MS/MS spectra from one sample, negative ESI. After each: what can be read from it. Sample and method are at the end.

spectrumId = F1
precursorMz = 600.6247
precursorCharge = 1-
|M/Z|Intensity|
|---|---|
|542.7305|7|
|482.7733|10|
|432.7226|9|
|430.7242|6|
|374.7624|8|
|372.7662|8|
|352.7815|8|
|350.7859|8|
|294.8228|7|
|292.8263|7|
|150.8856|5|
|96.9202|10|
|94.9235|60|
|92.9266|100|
Likely inorganic or metal-containing ion. Eluted at 68 s. CE 30.

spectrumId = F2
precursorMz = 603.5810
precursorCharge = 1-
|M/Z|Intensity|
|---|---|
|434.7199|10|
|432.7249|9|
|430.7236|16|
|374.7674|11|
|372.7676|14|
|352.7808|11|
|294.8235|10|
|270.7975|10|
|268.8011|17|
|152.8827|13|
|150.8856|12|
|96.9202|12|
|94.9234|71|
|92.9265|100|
Likely inorganic or metal-containing ion. Eluted at 71 s. CE 30.

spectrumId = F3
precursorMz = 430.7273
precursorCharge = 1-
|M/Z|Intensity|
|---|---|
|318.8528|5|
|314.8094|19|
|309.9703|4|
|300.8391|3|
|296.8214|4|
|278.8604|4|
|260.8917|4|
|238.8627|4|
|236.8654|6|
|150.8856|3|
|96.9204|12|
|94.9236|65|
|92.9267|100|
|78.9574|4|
Likely inorganic or metal-containing ion. Eluted at 73 s. CE 30.

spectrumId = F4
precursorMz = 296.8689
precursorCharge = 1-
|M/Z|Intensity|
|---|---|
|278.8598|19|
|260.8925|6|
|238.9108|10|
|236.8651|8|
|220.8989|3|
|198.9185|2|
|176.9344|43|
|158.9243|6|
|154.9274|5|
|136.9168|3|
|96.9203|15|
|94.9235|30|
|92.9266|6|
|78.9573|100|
Likely inorganic or metal-containing ion. Eluted at 75 s. CE 30.

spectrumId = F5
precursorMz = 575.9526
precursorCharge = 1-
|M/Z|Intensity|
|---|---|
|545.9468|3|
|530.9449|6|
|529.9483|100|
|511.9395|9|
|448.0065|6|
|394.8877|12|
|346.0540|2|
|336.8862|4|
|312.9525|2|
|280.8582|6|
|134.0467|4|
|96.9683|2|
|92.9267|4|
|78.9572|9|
Likely inorganic or metal-containing ion. Eluted at 86 s. CE 30.

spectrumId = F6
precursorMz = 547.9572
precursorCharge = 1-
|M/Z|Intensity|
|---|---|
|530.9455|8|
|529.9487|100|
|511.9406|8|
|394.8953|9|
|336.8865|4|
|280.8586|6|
Likely inorganic or metal-containing ion. Eluted at 86 s. CE 30.

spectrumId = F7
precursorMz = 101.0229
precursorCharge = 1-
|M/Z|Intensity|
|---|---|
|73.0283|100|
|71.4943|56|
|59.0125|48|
Likely formula C4H6O3 ([M-H]-, ion C4H5O3-). Eluted at 102 s. CE 30.
Chance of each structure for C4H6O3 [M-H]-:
C=C(O)C(=O)CO (in silico), p=0.05
4-hydroxy-2-oxobutanal, O=CC(=O)CCO, p=0.05
2-hydroxy-1-(oxiran-2-yl)ethanone, O=C(CO)C1CO1, p=0.04
none of these, p=0.86
Annotated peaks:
73.0283 C3H5O2- loss of CO
59.0125 C2H3O2- loss of C2H2O

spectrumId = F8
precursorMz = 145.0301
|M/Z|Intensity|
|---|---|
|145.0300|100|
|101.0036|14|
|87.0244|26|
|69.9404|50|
Tentative composition C2H5N6S-. Eluted at 112 s. CE 30.

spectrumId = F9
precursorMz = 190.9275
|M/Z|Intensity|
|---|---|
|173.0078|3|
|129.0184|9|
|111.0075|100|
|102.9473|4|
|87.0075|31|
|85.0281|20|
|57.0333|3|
No confident match or formula. Eluted at 112 s. CE 30.

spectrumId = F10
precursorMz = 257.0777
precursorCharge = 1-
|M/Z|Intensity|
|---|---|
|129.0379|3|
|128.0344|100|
The ion is C10H13N2O6-. Eluted at 114 s. CE 30.
Annotated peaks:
128.0344 C5H6NO3-

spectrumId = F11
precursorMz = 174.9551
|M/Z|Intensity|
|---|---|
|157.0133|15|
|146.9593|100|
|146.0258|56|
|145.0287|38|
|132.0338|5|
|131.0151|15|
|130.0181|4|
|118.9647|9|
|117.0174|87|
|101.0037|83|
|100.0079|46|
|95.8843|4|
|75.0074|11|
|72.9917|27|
Mass differences fit CO to 146.9593. Eluted at 134 s. CE 30.

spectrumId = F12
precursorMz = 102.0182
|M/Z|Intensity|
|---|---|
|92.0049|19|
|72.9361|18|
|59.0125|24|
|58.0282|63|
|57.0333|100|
Mass differences fit HNCO to 59.0125, CO2 to 58.0282. Eluted at 169 s. CE 30.

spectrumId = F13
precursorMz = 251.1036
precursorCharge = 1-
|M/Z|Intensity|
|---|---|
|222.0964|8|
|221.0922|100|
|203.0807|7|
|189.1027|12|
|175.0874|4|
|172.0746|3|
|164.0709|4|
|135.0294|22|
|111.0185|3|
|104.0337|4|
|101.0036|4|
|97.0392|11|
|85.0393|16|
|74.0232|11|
Tentative formulas, best first: C12H15N2O4-, score 0.60. The first would be C12H16N2O4 as [M-H]-. Under C12H15N2O4-: main product ions: 221.0922 C11H13N2O3-, 203.0807 C11H11N2O2-, 189.1027 C11H13N2O-, 164.0709 C9H10NO2-, 104.0337 C3H6NO3-, 97.0392 C4H5N2O-, 85.0393 C3H5N2O-. Mass differences fit CH2O to 221.0922. Eluted at 200 s. CE 30.

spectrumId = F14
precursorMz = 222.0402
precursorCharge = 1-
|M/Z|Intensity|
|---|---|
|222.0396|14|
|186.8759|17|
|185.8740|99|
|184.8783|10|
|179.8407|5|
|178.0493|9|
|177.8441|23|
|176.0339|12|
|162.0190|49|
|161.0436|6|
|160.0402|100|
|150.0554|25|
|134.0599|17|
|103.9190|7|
The ion is C10H8NO5-. Eluted at 204 s. CE 30.

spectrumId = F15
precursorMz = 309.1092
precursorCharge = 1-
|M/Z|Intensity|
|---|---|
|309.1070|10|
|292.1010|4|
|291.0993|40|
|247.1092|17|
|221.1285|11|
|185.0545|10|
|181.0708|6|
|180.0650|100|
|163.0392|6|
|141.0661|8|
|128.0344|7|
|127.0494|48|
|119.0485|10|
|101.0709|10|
[M-H]- of C14H18N2O6; a weak lead is Glutamyltyrosine, NC(CCC(=O)NC(Cc1ccc(O)cc1)C(=O)O)C(=O)O or something close to it. The call may need more than this one scan. Eluted at 205 s. CE 30.
Chance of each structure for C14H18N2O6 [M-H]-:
Glutamyltyrosine, NC(CCC(=O)NC(Cc1ccc(O)cc1)C(=O)O)C(=O)O, p=0.35
alpha-Glutamyl-Tyrosine, NC(CCC(=O)O)C(=O)NC(Cc1ccc(O)cc1)C(=O)O, p=0.09
tyrosylglutamic acid, NC(Cc1ccc(O)cc1)C(=O)NC(CCC(=O)O)C(=O)O, p=0.03
none of these, p=0.53
Annotated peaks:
309.1070 C14H17N2O6- precursor
221.1285 C12H17N2O2- loss of C2O4
185.0545 C7H9N2O4-
180.0650 C9H10NO3-
163.0392 C9H7O3-
141.0661 C6H9N2O2-
128.0344 C5H6NO3-
127.0494 C5H7N2O2-
119.0485 C8H7O-
101.0709 C4H9N2O-

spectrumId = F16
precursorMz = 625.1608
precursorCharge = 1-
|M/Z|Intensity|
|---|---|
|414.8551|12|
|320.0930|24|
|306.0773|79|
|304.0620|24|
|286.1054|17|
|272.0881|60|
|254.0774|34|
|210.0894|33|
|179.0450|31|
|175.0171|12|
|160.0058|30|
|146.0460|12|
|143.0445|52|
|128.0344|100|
Not annotated. Eluted at 212 s. CE 30.

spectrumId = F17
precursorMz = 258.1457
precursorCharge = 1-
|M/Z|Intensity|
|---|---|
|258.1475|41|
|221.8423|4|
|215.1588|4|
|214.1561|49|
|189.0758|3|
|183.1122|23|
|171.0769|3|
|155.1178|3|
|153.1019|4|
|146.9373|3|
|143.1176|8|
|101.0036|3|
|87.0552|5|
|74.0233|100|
Mass differences fit C2H5NO2 to 183.1122. Eluted at 219 s. CE 30.

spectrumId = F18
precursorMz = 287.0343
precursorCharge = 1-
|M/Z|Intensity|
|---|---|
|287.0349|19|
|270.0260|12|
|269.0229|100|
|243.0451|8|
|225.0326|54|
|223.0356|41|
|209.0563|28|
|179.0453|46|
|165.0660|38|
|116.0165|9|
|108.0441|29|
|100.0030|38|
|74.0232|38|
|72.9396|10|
Likely metal adduct ion. Eluted at 221 s. CE 30.

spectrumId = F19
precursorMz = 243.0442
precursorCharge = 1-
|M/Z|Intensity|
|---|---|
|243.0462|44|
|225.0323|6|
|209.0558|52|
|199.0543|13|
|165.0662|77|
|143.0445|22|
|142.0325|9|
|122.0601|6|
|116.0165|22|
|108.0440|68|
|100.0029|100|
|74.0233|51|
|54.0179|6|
Likely formula C9H12N2O4S ([M-H]-, ion C9H11N2O4S-). Likely class: Carboxylic acids and derivatives. Eluted at 301 s. CE 30.
Chance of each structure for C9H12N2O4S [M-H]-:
O=C(O)CNC(=O)C1CSC2CCC(=O)N21 (in silico), p=0.20
none of these, p=0.80
Annotated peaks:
225.0323 C9H9N2O3S- loss of H2O
209.0558 C9H9N2O4- loss of H2S
165.0662 C8H9N2O2- loss of CH2O2S
143.0445 C5H7N2O3- loss of C4H4OS
142.0325 C6H8NOS-
122.0601 C7H8NO-
116.0165 C4H6NOS-
108.0440 C6H6NO-
100.0029 C3H2NO3-
74.0233 C2H4NO2-

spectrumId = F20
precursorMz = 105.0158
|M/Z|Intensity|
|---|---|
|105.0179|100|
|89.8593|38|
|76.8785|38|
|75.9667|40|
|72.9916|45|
Likely inorganic or metal-containing ion. Eluted at 306 s. CE 30.

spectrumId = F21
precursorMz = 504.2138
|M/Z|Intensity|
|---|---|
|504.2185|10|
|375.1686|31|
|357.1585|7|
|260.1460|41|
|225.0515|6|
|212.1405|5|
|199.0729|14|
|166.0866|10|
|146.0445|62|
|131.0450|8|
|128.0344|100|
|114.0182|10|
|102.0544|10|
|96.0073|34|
Mass differences fit C5H7NO3 to 375.1686. Eluted at 316 s. CE 30.

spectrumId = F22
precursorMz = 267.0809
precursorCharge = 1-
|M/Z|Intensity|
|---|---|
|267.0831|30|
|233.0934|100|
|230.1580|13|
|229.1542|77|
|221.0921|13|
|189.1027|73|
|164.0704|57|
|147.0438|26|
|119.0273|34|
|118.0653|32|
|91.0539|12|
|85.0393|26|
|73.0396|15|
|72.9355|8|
The ion is C12H15N2O3S-. Likely class: Carboxylic acids and derivatives. Eluted at 336 s. CE 30.
Annotated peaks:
221.0921 C11H13N2O3- loss of CH2S
189.1027 C11H13N2O- loss of CH2O2S
164.0704 C9H10NO2-
147.0438 C9H7O2-
119.0273 C3H7N2OS-
118.0653 C8H8N-
91.0539 C7H7-
85.0393 C3H5N2O-
73.0396 C2H5N2O-

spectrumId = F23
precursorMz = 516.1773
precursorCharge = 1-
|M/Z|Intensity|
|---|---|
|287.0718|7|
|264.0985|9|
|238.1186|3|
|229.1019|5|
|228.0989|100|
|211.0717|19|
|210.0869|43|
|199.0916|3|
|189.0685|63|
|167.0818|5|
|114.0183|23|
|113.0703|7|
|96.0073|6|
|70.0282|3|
Likely formula C20H31N5O9S ([M-H]-, ion C20H30N5O9S-). Eluted at 346 s. CE 30.
Chance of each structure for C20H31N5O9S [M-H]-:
CSCCC(NC(C)=O)C(=O)NC(CC(=O)O)C(=O)N1CCCC1C(=O)NC(CC(N)=O)C(=O)O (in silico), p=0.14
none of these, p=0.86
Annotated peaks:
287.0718 C16H15O3S-
228.0989 C11H16O5-•
211.0717 C9H11N2O4-
210.0869 C9H12N3O3-
189.0685 C7H13N2O2S-
167.0818 C8H11N2O2-
114.0183 C4H4NO3-
113.0703 C5H9N2O-

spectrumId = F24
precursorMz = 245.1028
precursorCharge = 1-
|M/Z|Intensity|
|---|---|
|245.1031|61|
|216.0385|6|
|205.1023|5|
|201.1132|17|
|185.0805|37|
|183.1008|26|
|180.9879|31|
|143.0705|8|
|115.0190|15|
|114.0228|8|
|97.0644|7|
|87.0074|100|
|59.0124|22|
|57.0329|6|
Mass differences fit C2H4O2 to 185.0805. Eluted at 366 s. CE 30.

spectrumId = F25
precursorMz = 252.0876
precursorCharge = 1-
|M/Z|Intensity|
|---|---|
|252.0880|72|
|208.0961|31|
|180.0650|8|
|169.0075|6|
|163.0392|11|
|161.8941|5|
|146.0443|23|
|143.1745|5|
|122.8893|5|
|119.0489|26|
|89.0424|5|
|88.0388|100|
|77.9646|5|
Mass differences fit CO2 to 208.0961. Eluted at 371 s. CE 30.

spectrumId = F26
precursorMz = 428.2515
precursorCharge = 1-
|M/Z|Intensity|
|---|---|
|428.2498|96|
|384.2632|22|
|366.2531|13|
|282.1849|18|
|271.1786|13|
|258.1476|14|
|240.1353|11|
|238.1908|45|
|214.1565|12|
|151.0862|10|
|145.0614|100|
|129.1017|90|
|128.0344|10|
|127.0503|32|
No annotation. Eluted at 400 s. CE 30.

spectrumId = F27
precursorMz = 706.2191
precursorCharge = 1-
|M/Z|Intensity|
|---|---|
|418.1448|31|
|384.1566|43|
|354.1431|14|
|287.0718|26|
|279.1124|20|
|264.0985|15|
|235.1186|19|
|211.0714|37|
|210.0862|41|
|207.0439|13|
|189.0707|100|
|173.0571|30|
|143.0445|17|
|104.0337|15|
Not annotated. Eluted at 401 s. CE 30.

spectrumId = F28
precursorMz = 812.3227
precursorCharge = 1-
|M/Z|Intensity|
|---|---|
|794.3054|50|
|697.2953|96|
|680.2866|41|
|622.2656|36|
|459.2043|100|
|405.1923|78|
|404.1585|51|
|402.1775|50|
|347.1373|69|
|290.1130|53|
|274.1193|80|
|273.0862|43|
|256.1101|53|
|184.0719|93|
Mass differences fit H2O to 794.3054. Eluted at 401 s. CE 30.

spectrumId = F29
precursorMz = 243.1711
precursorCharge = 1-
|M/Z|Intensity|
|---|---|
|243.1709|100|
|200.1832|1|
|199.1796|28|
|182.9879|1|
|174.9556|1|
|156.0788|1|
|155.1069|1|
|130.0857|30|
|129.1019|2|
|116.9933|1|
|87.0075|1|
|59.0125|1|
Likely formula C12H24N2O3 ([M-H]-, ion C12H23N2O3-). Eluted at 402 s. CE 30.
Chance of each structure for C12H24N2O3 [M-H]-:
Leucylleucine, CC(C)CC(N)C(=O)NC(CC(C)C)C(=O)O, p=0.30
H-Leu-Ile-OH, CCC(C)C(NC(=O)C(N)CC(C)C)C(=O)O, p=0.13
H-Ile-Leu-OH, CCC(C)C(N)C(=O)NC(CC(C)C)C(=O)O, p=0.05
Isoleucylisoleucine, CCC(C)C(N)C(=O)NC(C(=O)O)C(C)CC, p=0.04
none of these, p=0.48
Annotated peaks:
243.1709 C12H23N2O3- precursor
199.1796 C11H23N2O- loss of CO2
155.1069 C9H15O2- loss of C3H8N2O
130.0857 C6H12NO2-
129.1019 C6H13N2O-
87.0075 C3H3O3-

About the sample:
Species: Homo sapiens
Mass spectrometer: Agilent 6545 QTOF
Preparation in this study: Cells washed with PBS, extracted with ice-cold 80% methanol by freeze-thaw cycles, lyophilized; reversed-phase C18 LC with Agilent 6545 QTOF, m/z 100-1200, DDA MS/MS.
Strain: MDA-MB-231
Extract: 80% methanol
Material: breast cancer cells
Genotype: KDM2B knockdown (shKDM2B)
Sample: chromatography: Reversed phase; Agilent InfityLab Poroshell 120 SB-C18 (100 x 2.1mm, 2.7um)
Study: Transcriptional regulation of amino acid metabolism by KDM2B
